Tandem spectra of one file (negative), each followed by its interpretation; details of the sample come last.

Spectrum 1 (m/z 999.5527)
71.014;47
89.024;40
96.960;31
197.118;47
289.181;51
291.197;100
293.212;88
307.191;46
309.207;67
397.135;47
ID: Fragments with one fitting formula: 89.024 C3H5O3-, 71.014 C3H3O2-. Commonly read as 89.024 (lactate), though other structures fit. CE 27.5.

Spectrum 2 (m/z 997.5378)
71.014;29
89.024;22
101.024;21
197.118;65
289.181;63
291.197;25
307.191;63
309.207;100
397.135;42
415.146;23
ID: Fragments with one fitting formula: 101.024 C4H5O3-, 89.024 C3H5O3-, 71.014 C3H3O2-. Commonly read as 89.024 (lactate), though other structures fit. CE 27.5.

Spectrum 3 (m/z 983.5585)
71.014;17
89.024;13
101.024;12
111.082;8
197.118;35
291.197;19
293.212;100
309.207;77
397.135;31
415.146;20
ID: Fragments with one fitting formula: 111.082 C7H11O-, 101.024 C4H5O3-, 89.024 C3H5O3-, 71.014 C3H3O2-. CE 27.5.

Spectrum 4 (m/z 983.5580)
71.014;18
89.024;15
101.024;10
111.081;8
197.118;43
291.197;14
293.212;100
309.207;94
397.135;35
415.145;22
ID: Fragments with one fitting formula: 111.081 C7H11O-, 101.024 C4H5O3-, 89.024 C3H5O3-, 71.014 C3H3O2-. CE 27.5.

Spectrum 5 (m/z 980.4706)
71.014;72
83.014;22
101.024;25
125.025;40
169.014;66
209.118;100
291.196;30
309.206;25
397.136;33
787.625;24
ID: Fragments with one fitting formula: 125.025 C6H5O3-, 101.024 C4H5O3-, 83.014 C4H3O2-, 71.014 C3H3O2-. CE 27.5.

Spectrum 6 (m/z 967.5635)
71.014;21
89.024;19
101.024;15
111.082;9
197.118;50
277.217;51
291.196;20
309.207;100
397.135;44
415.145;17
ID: Fragments with one fitting formula: 111.082 C7H11O-, 101.024 C4H5O3-, 89.024 C3H5O3-, 71.014 C3H3O2-. Commonly read as 89.024 (lactate), though other structures fit. CE 27.5.

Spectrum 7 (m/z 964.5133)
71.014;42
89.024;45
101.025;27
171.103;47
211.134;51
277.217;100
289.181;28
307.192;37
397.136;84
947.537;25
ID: Fragments with one fitting formula: 171.103 C9H15O3-, 101.025 C4H5O3-, 89.024 C3H5O3-, 71.014 C3H3O2-. Commonly read as 89.024 (lactate), though other structures fit. CE 27.5.

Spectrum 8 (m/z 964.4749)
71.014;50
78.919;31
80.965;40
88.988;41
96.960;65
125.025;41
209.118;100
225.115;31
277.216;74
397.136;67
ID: Fragments with one fitting formula: 125.025 C6H5O3-, 71.014 C3H3O2-. CE 27.5.

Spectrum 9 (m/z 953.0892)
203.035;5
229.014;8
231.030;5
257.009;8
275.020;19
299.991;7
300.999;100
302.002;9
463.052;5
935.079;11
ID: [M-H]- of C41H30O27; a weak lead is O=C(O)CC1C(=O)Oc2c(O)c(O)cc3c2C1C(O)C(=O)OC1C2COC(=O)c4cc(O)c(O)c(O)c4-c4c(cc(O)c(O)c4O)C(=O)OC1C(OC3=O)C(OC(=O)c1cc(O)c(O)c(O)c1)O2 or something close to it. CE 27.5.
Peaks: 203.035 C11H7O4-; 231.030 C12H7O5-; 275.020 C13H7O7-; 463.052 C20H15O13-; 935.079 C41H27O26- (H2O lost)

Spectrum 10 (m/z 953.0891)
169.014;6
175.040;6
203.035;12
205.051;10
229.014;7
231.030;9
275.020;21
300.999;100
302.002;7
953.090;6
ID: [M-H]- of C41H30O27; a weak lead is O=C(O)CC1C(=O)Oc2c(O)c(O)cc3c2C1C(O)C(=O)OC1C2COC(=O)c4cc(O)c(O)c(O)c4-c4c(cc(O)c(O)c4O)C(=O)OC1C(OC3=O)C(OC(=O)c1cc(O)c(O)c(O)c1)O2 or something close to it. CE 27.5.
Peaks: 169.014 C7H5O5-; 175.040 C10H7O3-; 203.035 C11H7O4-; 205.051 C11H9O4-; 231.030 C12H7O5-; 275.020 C13H7O7-; 953.090 C41H29O27- precursor

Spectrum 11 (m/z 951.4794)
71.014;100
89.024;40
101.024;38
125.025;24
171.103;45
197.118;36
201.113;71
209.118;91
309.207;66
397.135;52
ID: Ion formula probably C45H75O21-. CE 27.5.
Peaks: 71.014 C3H3O2-; 89.024 C3H5O3-; 101.024 C4H5O3-; 125.025 C6H5O3-; 171.103 C9H15O3-; 197.118 C11H17O3-; 201.113 C10H17O4-; 209.118 C12H17O3-; 309.207 C18H29O4-; 397.135 C15H25O12-

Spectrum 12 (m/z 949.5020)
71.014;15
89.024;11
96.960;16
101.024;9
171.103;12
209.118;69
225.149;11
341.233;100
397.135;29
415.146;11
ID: Fragments with one fitting formula: 171.103 C9H15O3-, 101.024 C4H5O3-, 89.024 C3H5O3-, 71.014 C3H3O2-. CE 27.5.

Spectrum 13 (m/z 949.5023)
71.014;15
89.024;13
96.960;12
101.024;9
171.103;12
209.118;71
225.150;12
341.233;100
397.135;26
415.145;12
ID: Fragments with one fitting formula: 171.103 C9H15O3-, 101.024 C4H5O3-, 89.024 C3H5O3-, 71.014 C3H3O2-. CE 27.5.

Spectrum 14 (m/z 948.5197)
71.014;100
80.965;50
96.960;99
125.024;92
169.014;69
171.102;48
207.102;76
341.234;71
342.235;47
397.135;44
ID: Fragments with one fitting formula: 125.024 C6H5O3-, 71.014 C3H3O2-. CE 27.5.

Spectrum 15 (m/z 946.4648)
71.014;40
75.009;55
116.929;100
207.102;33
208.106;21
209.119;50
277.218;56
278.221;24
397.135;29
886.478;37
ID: Fragments with one fitting formula: 75.009 C2H3O3-, 71.014 C3H3O2-. CE 27.5.

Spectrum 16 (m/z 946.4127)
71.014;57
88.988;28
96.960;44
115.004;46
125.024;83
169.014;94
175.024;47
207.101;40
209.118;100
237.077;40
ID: Fragments with one fitting formula: 125.024 C6H5O3-, 115.004 C4H3O4-, 71.014 C3H3O2-. CE 27.5.

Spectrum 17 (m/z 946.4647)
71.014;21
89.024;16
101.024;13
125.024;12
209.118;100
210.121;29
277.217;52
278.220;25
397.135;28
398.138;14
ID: Fragments with one fitting formula: 125.024 C6H5O3-, 101.024 C4H5O3-, 89.024 C3H5O3-, 71.014 C3H3O2-. Commonly read as 89.024 (lactate), though other structures fit. CE 27.5.

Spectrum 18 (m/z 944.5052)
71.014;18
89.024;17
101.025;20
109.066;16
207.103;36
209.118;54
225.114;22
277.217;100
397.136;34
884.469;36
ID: Fragments with one fitting formula: 109.066 C7H9O-, 101.025 C4H5O3-, 89.024 C3H5O3-, 71.014 C3H3O2-. Commonly read as 89.024 (lactate), though other structures fit. CE 27.5.

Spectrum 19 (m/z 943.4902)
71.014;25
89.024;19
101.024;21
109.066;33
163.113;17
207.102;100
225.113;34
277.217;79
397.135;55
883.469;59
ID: Ion formula probably C47H75O19-. CE 27.5.
Peaks: 71.014 C3H3O2-; 89.024 C3H5O3-; 101.024 C4H5O3-; 109.066 C7H9O-; 163.113 C11H15O-; 207.102 C12H15O3-; 225.113 C12H17O4-; 277.217 C18H29O2-; 397.135 C15H25O12-; 883.469 C45H71O17- (C2H4O2 lost)

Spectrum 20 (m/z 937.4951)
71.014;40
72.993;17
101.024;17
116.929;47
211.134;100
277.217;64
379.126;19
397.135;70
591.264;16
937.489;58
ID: Fragments with one fitting formula: 101.024 C4H5O3-, 72.993 C2HO3-, 71.014 C3H3O2-. CE 27.5.

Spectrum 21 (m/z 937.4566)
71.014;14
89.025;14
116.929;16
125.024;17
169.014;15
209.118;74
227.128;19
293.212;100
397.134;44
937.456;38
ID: Fragments with one fitting formula: 125.024 C6H5O3-, 89.025 C3H5O3-, 71.014 C3H3O2-. CE 27.5.

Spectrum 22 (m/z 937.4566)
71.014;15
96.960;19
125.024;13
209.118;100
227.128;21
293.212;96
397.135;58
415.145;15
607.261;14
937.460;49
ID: Fragments with one fitting formula: 125.024 C6H5O3-, 71.014 C3H3O2-. CE 27.5.

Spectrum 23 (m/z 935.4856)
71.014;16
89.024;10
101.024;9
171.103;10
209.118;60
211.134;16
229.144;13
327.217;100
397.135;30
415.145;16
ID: Fragments with one fitting formula: 171.103 C9H15O3-, 101.024 C4H5O3-, 89.024 C3H5O3-, 71.014 C3H3O2-. CE 27.5.

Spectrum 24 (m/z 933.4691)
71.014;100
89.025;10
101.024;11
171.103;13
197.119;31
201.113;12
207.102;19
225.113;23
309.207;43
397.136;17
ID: Ion formula probably C45H73O20-. CE 27.5.
Peaks: 71.014 C3H3O2-; 89.025 C3H5O3-; 101.024 C4H5O3-; 171.103 C9H15O3-; 197.119 C11H17O3-; 201.113 C10H17O4-; 207.102 C12H15O3-; 225.113 C12H17O4-; 309.207 C18H29O4-; 397.136 C15H25O12-

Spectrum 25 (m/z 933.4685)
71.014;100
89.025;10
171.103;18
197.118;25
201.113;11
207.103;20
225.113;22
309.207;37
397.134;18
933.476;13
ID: Ion formula probably C45H73O20-. CE 27.5.
Peaks: 71.014 C3H3O2-; 89.025 C3H5O3-; 171.103 C9H15O3-; 197.118 C11H17O3-; 201.113 C10H17O4-; 207.103 C12H15O3-; 225.113 C12H17O4-; 309.207 C18H29O4-; 933.476 C45H73O20- precursor

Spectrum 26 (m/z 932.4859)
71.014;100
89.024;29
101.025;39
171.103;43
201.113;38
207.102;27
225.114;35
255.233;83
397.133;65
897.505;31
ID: Ion formula probably C45H74NO19-. CE 27.5.
Peaks: 71.014 C3H3O2-; 89.024 C3H5O3-; 101.025 C4H5O3-; 171.103 C9H15O3-; 201.113 C10H17O4-; 207.102 C12H15O3-; 225.114 C12H17O4-; 255.233 C16H31O2-; 397.133 C25H19NO4-•

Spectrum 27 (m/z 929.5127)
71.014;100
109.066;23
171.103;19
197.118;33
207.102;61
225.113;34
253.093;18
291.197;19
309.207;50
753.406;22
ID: Ion formula probably C47H77O18-. CE 27.5.
Peaks: 71.014 C3H3O2-; 109.066 C7H9O-; 171.103 C9H15O3-; 197.118 C11H17O3-; 207.102 C12H15O3-; 225.113 C12H17O4-; 253.093 C9H17O8-; 291.197 C18H27O3-; 309.207 C18H29O4-; 753.406 C39H61O14-

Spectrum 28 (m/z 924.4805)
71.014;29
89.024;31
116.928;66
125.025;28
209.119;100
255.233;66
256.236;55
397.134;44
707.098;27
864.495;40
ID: Fragments with one fitting formula: 125.025 C6H5O3-, 89.024 C3H5O3-, 71.014 C3H3O2-. Commonly read as 89.024 (lactate), though other structures fit. CE 27.5.

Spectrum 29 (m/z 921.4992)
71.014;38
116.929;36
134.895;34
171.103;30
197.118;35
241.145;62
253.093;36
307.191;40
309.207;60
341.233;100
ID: Fragments with one fitting formula: 171.103 C9H15O3-, 71.014 C3H3O2-. CE 27.5.

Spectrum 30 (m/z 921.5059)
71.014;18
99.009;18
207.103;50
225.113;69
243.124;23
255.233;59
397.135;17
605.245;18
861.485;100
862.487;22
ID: Ion formula probably C45H77O19-. CE 27.5.
Peaks: 71.014 C3H3O2-; 99.009 C4H3O3-; 207.103 C12H15O3-; 225.113 C12H17O4-; 243.124 C12H19O5-; 255.233 C16H31O2-; 397.135 C15H25O12-; 605.245 C27H41O15-; 861.485 C43H73O17- (C2H4O2 lost)

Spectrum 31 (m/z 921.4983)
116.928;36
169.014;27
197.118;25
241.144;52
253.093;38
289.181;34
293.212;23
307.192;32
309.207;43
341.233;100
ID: No annotation. CE 27.5.

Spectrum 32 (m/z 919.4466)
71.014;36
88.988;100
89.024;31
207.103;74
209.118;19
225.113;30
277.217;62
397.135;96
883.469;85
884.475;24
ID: Losses from the precursor: HCl to 883.469. Fragments with one fitting formula: 89.024 C3H5O3-, 71.014 C3H3O2-. Commonly read as 89.024 (lactate), though other structures fit. CE 27.5.

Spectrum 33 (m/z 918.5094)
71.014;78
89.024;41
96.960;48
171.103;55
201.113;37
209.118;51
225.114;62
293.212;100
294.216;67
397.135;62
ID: Fragments with one fitting formula: 171.103 C9H15O3-, 89.024 C3H5O3-, 71.014 C3H3O2-. Commonly read as 89.024 (lactate), though other structures fit. CE 27.5.

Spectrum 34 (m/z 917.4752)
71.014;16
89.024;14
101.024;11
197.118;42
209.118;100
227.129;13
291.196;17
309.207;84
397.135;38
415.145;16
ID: Ion formula probably C45H73O19-. CE 27.5.
Peaks: 71.014 C3H3O2-; 89.024 C3H5O3-; 101.024 C4H5O3-; 197.118 C11H17O3-; 209.118 C12H17O3-; 227.129 C12H19O4-; 291.196 C18H27O3-; 309.207 C18H29O4-; 397.135 C15H25O12-; 415.145 C15H27O13-

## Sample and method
Study organism: Toxicodendron succedaneum
Instrument: Q Exactive
Data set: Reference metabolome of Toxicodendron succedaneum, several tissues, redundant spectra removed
